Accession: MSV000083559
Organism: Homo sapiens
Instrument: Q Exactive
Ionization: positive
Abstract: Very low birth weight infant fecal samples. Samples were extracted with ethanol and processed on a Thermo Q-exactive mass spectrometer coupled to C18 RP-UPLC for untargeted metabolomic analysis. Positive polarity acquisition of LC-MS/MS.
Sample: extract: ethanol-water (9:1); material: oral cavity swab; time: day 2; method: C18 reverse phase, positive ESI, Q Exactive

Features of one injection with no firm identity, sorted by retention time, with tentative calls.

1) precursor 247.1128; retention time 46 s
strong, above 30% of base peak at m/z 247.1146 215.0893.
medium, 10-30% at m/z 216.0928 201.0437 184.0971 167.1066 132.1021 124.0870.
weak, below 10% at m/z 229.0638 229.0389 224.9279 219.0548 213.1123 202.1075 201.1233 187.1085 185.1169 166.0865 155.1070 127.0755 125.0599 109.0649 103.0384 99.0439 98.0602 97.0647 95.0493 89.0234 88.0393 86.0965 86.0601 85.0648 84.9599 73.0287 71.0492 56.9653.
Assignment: Fragments with one fitting formula: 132.1021 C6H14NO2+, 109.0649 C7H9O+, 88.0393 C3H6NO2+, 86.0965 C5H12N+.

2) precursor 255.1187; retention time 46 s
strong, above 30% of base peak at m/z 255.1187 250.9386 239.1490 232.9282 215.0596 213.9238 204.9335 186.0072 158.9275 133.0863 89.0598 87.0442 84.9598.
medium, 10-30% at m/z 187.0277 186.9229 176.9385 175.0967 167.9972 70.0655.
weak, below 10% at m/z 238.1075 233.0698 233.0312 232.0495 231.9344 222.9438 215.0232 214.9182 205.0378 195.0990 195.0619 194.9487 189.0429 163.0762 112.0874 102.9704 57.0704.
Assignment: Fragments with one fitting formula: 89.0598 C4H9O2+, 87.0442 C4H7O2+, 57.0704 C4H9+. Commonly read as 89.0598 (polyethylene glycol unit), though other structures fit.

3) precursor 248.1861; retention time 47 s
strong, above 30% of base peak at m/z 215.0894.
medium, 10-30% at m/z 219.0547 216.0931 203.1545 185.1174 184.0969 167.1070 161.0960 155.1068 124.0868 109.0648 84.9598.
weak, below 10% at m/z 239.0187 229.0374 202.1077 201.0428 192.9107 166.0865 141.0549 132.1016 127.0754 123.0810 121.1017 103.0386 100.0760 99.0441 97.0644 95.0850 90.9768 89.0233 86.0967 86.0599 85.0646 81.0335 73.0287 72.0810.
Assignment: Likely formula C12H22O4 ([M+NH4]+, ion C12H26NO4+). Some main peaks are unassigned, so the spectrum may be mixed.

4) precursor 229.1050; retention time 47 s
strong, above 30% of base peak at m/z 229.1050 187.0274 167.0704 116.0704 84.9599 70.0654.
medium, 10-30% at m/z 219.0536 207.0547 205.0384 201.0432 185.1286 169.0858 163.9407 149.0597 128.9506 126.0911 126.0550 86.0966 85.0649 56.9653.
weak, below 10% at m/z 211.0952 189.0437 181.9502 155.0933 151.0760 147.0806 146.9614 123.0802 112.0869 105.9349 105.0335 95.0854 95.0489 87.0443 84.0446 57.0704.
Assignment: Precursor loses H2O to 211.0952. Fragments with one fitting formula: 112.0869 C5H10N3+, 95.0854 C7H11+, 86.0966 C5H12N+, 70.0654 C4H8N+, 57.0704 C4H9+. Commonly read as 86.0966 (leucine or isoleucine immonium), 70.0654 (proline immonium), though other structures fit.

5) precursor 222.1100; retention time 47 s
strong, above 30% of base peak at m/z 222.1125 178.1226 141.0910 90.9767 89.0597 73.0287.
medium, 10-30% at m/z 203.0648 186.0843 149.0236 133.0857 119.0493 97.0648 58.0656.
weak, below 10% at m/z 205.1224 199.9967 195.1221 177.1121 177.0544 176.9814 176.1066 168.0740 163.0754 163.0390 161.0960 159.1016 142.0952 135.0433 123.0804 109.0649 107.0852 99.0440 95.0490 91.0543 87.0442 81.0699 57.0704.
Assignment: Likely formula C12H15NO3 ([M+H]+, ion C12H16NO3+). Estimated probability 0.84.

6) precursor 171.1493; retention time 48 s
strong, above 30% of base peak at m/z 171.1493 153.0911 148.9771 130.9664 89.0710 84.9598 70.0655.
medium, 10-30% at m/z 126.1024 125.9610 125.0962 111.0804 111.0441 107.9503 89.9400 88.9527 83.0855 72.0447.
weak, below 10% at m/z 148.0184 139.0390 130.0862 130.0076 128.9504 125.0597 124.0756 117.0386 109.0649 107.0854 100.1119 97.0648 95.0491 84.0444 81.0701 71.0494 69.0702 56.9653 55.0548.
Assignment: Assigned ions: 125.0962 C8H13O+, 111.0804 C7H11O+, 89.0710 C3H9N2O+, 83.0855 C6H11+, 72.0447 C3H6NO+, 70.0655 C4H8N+. Tentative composition C9H19N2O+. Some main peaks are unassigned, so the spectrum may be mixed.

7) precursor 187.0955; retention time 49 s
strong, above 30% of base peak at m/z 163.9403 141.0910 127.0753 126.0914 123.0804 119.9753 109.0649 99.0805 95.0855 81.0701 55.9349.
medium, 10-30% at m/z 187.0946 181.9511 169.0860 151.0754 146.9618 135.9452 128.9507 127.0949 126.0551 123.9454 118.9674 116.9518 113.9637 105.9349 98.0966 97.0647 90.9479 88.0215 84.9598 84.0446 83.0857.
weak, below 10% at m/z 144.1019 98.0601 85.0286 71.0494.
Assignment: Precursor loses H2O to 169.0860, CH2O2 to 141.0910, C2H4O2 to 127.0753, CH2O2 + H2O to 123.0804. Composition C9H15O4+; not identified further. This scan alone may not settle the call. Estimated probability 0.94.

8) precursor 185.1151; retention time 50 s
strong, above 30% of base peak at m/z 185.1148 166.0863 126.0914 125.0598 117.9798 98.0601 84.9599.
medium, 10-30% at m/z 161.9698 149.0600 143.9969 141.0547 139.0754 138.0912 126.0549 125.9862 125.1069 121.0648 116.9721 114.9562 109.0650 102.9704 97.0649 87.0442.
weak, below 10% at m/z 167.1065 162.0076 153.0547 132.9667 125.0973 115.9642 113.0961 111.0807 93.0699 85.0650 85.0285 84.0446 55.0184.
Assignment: Fragments with one fitting formula: 125.1069 C7H13N2+, 111.0807 C7H11O+, 109.0650 C7H9O+.

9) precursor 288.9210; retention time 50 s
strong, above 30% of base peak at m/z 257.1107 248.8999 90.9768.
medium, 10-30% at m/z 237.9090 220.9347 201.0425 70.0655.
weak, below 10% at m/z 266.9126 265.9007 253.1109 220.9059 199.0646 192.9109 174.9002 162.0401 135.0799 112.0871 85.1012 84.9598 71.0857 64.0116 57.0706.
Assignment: Reads as inorganic or metal-containing ion. This scan alone may not settle the call. Estimated probability 0.78.

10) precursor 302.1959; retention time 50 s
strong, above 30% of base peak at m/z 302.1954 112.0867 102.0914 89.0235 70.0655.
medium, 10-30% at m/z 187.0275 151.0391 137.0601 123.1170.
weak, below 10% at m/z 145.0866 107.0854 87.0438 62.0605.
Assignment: Likely formula C15H27NO5 ([M+H]+, ion C15H28NO5+). This scan alone may not settle the call. Estimated probability 0.83.
Structure candidates for C15H27NO5 [M+H]+, most likely first: 0.42 CC1(C)CC(OC(=O)CCC(=O)O)CC(C)(C)N1CCO; 0.03 CCON1C(C)(C)CC(OC(=O)CCC(=O)O)CC1(C)C; 0.55 none of these

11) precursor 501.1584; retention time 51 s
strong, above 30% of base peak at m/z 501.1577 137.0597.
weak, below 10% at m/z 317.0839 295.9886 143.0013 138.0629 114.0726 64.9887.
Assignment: [M+Na]+ of C20H30O13; a weak lead is Kelampayoside A, COc1cc(OC2OC(COC3OCC(O)(CO)C3O)C(O)C(O)C2O)cc(OC)c1OC or something close to it. This scan alone may not settle the call. Estimated probability 0.62.
Structure candidates for C20H30O13 [M+Na]+, most likely first: 0.13 Kelampayoside A, COc1cc(OC2OC(COC3OCC(O)(CO)C3O)C(O)C(O)C2O)cc(OC)c1OC; 0.04 COc1cc(OC2OC(COC3OCC(O)C(O)C3O)C(O)C(O)C2O)cc(OC)c1OC; 0.83 none of these

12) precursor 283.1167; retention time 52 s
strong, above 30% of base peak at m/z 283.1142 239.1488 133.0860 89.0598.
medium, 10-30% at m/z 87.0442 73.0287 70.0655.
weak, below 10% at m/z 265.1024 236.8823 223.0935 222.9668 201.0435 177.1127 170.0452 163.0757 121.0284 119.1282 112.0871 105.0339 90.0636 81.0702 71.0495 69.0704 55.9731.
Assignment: Fragments with one fitting formula: 89.0598 C4H9O2+, 87.0442 C4H7O2+, 73.0287 C3H5O2+, 70.0655 C4H8N+. Commonly read as 89.0598 (polyethylene glycol unit), though other structures fit.

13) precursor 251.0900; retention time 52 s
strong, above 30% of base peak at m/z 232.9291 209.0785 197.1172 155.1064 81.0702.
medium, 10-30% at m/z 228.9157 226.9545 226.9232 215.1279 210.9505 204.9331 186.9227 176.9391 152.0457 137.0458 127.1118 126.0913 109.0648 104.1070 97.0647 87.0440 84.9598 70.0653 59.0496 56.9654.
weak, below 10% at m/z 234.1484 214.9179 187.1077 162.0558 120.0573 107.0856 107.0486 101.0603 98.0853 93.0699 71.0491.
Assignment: Precursor loses C2H2O to 209.0785. Fragments with one fitting formula: 104.1070 C5H14NO+, 87.0440 C4H7O2+, 81.0702 C6H9+, 70.0653 C4H8N+, 59.0496 C3H7O+. Commonly read as 104.1070 (choline), though other structures fit.

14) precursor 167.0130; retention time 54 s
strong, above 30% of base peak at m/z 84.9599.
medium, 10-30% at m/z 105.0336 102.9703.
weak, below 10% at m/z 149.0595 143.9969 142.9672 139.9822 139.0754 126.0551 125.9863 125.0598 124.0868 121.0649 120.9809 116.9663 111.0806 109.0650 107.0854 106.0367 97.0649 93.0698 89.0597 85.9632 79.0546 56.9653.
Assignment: Reads as inorganic or metal-containing ion. This scan alone may not settle the call. Estimated probability 0.78.

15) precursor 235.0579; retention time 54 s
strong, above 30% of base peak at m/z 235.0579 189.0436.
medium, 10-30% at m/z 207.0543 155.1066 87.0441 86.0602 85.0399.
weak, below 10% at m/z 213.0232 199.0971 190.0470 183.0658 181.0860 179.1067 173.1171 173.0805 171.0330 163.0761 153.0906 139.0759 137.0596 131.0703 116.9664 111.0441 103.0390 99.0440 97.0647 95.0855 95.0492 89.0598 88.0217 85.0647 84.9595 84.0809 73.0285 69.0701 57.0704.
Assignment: Composition C10H12NaO5+; not identified further. This ion alone may not settle the call.

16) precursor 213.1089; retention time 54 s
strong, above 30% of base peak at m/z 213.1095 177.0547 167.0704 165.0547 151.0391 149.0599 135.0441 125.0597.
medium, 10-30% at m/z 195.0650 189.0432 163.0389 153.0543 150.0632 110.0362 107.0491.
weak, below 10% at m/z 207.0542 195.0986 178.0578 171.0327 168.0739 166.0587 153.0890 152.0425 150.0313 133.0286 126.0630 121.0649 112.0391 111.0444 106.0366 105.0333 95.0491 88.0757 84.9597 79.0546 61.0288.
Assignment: Tentative composition C9H18NaO4+. This spectrum alone may not be enough to confirm it. Some main peaks are unassigned, so the spectrum may be mixed.
